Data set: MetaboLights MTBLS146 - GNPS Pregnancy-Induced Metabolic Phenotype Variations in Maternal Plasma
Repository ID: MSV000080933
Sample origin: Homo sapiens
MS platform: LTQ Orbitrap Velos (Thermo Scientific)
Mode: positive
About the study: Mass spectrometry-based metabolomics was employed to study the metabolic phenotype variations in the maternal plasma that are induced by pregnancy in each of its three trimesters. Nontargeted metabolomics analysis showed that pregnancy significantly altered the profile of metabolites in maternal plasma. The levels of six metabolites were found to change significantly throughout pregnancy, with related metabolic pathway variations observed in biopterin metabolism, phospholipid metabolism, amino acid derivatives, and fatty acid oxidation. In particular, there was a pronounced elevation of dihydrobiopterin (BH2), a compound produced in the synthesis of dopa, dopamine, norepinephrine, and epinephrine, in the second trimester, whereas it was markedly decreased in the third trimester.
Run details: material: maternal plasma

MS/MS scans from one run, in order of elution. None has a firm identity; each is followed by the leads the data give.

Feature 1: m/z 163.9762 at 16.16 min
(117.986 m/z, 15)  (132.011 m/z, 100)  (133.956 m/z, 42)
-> Reads as inorganic or metal-containing ion. A better scan would help confirm this.

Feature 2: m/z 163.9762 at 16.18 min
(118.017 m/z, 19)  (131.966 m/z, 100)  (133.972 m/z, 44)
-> Likely iron adduct ion: FeC3H8O4+. A better scan would help confirm this.

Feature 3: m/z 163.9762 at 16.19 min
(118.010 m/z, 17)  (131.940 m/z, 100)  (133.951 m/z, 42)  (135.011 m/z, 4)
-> Reads as inorganic or metal-containing ion. A better scan would help confirm this.

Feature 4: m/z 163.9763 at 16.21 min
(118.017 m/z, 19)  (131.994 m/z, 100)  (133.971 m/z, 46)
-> Reads as inorganic or metal-containing ion. A better scan would help confirm this.

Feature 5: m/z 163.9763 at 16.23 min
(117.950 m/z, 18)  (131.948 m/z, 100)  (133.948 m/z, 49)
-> Reads as inorganic or metal-containing ion. A better scan would help confirm this.

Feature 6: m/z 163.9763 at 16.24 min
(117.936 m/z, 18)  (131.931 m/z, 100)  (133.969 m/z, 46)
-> Reads as inorganic or metal-containing ion. A better scan would help confirm this.

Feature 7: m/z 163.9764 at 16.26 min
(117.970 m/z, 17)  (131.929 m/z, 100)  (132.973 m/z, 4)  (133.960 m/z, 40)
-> Reads as inorganic or metal-containing ion. A better scan would help confirm this.

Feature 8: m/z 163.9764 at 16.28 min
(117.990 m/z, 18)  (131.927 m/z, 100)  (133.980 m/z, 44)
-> Reads as inorganic or metal-containing ion.

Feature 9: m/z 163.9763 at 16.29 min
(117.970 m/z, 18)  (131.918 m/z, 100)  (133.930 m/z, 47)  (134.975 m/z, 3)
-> Reads as inorganic or metal-containing ion. A better scan would help confirm this.

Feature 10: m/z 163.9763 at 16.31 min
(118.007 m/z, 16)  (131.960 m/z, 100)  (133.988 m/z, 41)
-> Reads as inorganic or metal-containing ion. A better scan would help confirm this.

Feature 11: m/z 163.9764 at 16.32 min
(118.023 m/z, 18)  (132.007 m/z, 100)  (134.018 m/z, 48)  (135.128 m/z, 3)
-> Reads as inorganic or metal-containing ion. A better scan would help confirm this.

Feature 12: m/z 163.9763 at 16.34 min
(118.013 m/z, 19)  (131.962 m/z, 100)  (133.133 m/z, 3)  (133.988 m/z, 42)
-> Likely iron adduct ion: FeC3H8O4+. A better scan would help confirm this.

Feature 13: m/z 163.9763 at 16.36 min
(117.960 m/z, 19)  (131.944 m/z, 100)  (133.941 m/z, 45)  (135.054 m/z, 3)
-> Reads as inorganic or metal-containing ion. A better scan would help confirm this.

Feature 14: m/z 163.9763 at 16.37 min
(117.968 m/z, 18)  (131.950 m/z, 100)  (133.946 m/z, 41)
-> Reads as inorganic or metal-containing ion. A better scan would help confirm this.

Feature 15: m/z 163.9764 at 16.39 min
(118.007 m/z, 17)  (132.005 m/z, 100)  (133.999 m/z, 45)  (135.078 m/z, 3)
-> Reads as inorganic or metal-containing ion. A better scan would help confirm this.
